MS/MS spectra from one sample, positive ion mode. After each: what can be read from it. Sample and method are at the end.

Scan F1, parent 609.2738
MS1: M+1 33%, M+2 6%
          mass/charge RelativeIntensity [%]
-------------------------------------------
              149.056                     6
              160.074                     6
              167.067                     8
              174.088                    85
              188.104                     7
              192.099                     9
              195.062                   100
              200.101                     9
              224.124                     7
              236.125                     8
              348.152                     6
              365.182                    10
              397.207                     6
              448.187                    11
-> The ion is C33H41N2O9+. This scan alone may not settle the call. Retention 1000 s. Collision energy 46.

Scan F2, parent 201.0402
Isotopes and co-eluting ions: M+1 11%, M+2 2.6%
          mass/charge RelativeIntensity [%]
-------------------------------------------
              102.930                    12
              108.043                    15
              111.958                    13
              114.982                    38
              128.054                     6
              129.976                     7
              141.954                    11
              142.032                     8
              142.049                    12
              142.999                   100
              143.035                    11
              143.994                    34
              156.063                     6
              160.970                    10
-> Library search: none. Formula: undetermined. Retention 1033 s. Collision energy 14.

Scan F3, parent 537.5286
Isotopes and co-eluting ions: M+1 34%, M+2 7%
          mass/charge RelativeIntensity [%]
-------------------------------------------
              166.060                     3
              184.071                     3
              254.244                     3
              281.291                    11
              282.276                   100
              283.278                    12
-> The ion is C34H69N2O2+. This scan alone may not settle the call. Confidence 0.96. Retention 1000 s. Collision energy 41.
Fragment ions: 282.276: C18H36NO+

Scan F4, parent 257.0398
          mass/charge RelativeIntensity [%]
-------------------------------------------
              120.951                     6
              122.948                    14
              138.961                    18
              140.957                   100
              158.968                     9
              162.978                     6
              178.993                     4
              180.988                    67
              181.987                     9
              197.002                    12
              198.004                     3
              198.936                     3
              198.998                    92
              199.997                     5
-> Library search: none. Tentative formulas, best first: C7H14O8P+ (score 0.54, explains 60%). Assuming C7H14O8P+: main product ions: 198.998 C4H8O7P+, 180.988 C4H6O6P+, 178.993 CH8O8P+, 162.978 C4H4O5P+, 158.968 CH4O7P+, 140.957 CH2O6P+, 122.948 CO5P+. Retention 1068 s. Collision energy 18.1.

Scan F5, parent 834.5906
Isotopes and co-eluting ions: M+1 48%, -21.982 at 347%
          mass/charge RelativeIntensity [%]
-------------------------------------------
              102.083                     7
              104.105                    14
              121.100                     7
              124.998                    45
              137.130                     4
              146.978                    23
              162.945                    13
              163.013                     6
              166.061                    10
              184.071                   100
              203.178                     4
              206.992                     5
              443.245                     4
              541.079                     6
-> Likely the lipid PC 40:6 (C48H84NO8P, [M+H]+). Confidence 0.80. Retention 1012 s. Collision energy 64.3.
Fragment ions: 121.100: C9H13+; 124.998: C2H6O4P+; 166.061: C5H13NO3P+; 184.071: C5H15NO4P+

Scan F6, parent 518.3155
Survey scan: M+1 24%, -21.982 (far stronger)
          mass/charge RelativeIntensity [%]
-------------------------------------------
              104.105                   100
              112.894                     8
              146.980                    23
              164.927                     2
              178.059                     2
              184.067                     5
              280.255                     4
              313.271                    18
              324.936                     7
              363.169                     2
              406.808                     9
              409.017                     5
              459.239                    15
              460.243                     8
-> The ion is C24H50NNaO7P+. Another ion of the same compound would help confirm this. Much of the strong signal is not assigned to this ion. Retention 1027 s. Collision energy 39.

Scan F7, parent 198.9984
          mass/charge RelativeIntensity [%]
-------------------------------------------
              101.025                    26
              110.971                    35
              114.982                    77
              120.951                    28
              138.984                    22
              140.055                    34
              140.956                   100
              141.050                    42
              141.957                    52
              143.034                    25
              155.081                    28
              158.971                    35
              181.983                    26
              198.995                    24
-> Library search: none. Formula: undetermined. Precursor loses C6H6 to 120.951. Retention 1121 s. Collision energy 13.

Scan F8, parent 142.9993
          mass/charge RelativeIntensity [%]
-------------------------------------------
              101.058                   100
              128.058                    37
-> Likely inorganic or metal-containing ion. This scan alone may not settle the call. Confidence 0.57. Retention 1100 s. Collision energy 9.

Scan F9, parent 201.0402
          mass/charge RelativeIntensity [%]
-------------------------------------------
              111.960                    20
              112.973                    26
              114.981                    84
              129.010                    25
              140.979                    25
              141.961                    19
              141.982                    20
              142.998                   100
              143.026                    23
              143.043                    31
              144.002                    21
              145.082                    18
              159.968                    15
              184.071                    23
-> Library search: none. Formula: undetermined. Retention 1046 s. Collision energy 14.

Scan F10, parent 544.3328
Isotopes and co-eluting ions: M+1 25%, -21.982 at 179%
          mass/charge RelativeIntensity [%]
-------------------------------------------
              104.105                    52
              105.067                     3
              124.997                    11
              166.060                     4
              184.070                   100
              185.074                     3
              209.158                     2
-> Likely the lipid LPC 20:4 (C28H50NO7P, [M+H]+). Confidence 0.89. Retention 1007 s. Collision energy 41.
Fragment ions: 104.105: C5H14NO+; 184.070: C9H12O4+•

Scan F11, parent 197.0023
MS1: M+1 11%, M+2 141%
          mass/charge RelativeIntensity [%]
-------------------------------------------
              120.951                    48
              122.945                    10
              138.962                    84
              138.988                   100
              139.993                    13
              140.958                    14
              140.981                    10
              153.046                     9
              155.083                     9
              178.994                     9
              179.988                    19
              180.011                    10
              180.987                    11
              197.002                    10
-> Likely inorganic or metal-containing ion. This scan alone may not settle the call. Confidence 0.78. Retention 1055 s. Collision energy 13.3.

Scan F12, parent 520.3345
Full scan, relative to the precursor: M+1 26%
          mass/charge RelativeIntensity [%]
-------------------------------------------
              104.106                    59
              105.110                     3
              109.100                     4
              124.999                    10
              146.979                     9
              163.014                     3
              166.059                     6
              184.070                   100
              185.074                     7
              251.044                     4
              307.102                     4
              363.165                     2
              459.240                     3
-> Likely formula C26H50NO7P ([M+H]+, ion C26H51NO7P+). Confidence 0.95. Retention 1007 s. Collision energy 39.
Fragment ions: 104.106: C5H14NO+; 109.100: C8H13+; 124.999: C2H6O4P+; 184.070: C9H12O4+•

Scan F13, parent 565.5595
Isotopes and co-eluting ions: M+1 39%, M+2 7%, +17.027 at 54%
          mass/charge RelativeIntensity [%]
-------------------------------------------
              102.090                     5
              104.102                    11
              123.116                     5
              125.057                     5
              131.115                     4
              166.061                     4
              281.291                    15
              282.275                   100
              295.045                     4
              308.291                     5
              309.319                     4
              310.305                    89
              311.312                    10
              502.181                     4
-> The ion is C36H73N2O2+. This scan alone may not settle the call. Much of the strong signal is not assigned to this ion. Retention 1002 s. Collision energy 43.

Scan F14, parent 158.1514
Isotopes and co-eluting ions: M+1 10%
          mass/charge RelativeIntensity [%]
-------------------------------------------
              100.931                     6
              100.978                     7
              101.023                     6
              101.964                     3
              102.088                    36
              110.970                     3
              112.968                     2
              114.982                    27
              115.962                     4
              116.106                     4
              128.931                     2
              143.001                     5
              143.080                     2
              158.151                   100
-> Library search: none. Formula: undetermined. Precursor loses C3H6 to 116.106. Retention 1023 s. Collision energy 10.

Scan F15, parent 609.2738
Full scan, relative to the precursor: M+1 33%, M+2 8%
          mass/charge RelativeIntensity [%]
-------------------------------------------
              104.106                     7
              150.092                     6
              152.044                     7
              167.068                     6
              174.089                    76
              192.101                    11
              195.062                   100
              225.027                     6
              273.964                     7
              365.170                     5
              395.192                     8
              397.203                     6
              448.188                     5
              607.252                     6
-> The ion is C33H41N2O9+. Retention 1019 s. Collision energy 46.

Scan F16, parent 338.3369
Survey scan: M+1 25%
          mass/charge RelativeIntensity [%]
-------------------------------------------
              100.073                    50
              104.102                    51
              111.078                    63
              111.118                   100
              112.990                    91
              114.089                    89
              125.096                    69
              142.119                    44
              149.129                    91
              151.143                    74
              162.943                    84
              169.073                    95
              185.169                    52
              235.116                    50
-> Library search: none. Formula: undetermined. By mass alone: 125.096 C8H13O+. Retention 1012 s. Collision energy 24.6.

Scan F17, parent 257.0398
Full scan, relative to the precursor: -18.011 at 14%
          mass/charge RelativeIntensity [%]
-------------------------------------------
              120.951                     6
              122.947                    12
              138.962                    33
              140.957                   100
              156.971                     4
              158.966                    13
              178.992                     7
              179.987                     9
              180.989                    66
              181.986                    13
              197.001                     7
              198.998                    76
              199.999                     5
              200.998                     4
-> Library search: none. Tentative formulas, best first: C7H14O8P+ (score 0.50, explains 46%). Assuming C7H14O8P+: assigned ions: 198.998 C4H8O7P+, 180.989 C4H6O6P+, 140.957 CH2O6P+, 122.947 CO5P+. Retention 1058 s. Collision energy 18.1.

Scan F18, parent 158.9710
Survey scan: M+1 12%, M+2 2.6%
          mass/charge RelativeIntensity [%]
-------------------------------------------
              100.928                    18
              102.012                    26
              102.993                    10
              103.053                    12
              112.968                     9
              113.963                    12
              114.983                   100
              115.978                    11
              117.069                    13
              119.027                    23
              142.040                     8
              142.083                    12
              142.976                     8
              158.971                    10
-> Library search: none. Formula: undetermined. Retention 1075 s. Collision energy 10.

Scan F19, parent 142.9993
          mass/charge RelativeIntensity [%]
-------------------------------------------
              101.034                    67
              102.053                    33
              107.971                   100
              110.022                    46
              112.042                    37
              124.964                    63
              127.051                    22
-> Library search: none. Formula: undetermined. Retention 1226 s. Collision energy 9.

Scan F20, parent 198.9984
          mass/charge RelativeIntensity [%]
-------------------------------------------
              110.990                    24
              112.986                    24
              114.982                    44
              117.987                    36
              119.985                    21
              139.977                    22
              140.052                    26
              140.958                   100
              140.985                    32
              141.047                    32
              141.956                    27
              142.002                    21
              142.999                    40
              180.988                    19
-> Ion formula probably C4H8O7P+. Much of the strong signal is not assigned to this ion. Retention 1143 s. Collision energy 13.

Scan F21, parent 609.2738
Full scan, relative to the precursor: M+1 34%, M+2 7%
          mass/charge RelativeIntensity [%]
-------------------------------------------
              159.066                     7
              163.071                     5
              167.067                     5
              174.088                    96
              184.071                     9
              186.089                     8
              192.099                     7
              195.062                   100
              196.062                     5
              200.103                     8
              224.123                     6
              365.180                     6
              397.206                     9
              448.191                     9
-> The ion is C33H41N2O9+. Retention 1011 s. Collision energy 46.

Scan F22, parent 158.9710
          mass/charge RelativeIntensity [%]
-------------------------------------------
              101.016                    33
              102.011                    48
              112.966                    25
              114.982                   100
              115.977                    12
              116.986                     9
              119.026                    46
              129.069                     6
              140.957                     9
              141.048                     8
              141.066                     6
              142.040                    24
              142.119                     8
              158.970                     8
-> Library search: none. Formula: undetermined. Precursor loses CO2 to 114.982, CH2O2 to 112.966. Retention 1053 s. Collision energy 10.

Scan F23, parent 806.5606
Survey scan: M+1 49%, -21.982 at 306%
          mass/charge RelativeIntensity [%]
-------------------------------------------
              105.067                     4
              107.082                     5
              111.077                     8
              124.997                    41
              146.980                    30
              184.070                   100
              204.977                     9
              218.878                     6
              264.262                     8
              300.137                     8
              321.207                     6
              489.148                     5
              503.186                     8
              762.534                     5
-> The ion is C46H81NO8P+. This scan alone may not settle the call. Retention 1011 s. Collision energy 62.

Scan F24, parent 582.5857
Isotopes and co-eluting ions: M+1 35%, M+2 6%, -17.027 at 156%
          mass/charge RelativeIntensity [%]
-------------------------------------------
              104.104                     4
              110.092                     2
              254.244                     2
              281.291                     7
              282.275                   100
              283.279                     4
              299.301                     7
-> The ion is C36H76N3O2+. Another ion of the same compound would help confirm this. Much of the strong signal is not assigned to this ion. Retention 993 s. Collision energy 44.

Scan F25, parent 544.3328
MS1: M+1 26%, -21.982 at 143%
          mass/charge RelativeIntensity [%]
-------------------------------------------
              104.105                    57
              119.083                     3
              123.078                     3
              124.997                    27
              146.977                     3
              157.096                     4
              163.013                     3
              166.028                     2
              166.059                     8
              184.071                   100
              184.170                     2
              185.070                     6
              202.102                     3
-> Ion formula probably C26H52NNaO7P+. Another ion of the same compound would help confirm this. Confidence 0.82. Retention 1027 s. Collision energy 41.
Fragment ions: 104.105: C5H14NO+

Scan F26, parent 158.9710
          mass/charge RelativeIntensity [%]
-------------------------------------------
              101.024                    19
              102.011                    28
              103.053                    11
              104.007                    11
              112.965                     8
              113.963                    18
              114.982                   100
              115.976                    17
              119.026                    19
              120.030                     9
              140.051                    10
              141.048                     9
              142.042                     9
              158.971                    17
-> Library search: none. Formula: undetermined. Precursor loses CO2 to 114.982. Retention 1063 s. Collision energy 10.

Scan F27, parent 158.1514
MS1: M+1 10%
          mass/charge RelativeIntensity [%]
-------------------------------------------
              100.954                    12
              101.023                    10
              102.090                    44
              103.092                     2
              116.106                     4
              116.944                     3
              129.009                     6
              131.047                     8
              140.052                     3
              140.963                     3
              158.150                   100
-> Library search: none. Formula: undetermined. Precursor loses C3H6 to 116.106, C4H8 to 102.090. Retention 1004 s. Collision energy 10.

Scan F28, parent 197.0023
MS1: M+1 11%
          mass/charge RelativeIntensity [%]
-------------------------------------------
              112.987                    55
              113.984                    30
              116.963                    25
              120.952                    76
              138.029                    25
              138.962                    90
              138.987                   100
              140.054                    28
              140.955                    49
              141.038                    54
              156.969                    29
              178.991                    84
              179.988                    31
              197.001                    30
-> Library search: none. Formula: undetermined. Precursor loses H2O to 178.991. Retention 1076 s. Collision energy 13.3.

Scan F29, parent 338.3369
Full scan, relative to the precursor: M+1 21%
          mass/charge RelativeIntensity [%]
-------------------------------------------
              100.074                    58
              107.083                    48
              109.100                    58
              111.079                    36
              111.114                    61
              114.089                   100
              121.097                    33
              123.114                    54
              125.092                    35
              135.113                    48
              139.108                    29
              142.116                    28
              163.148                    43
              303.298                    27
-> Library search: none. Formula: undetermined. By mass alone: 109.100 C8H13+. Retention 1000 s. Collision energy 24.6.

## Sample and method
Species: Homo sapiens
Instrument: Agilent 6550 QTOF
Run details: method: RPLC positive mode; material: follicular fluid; sample source: Follicular fluid; fertility status: Control
Dataset: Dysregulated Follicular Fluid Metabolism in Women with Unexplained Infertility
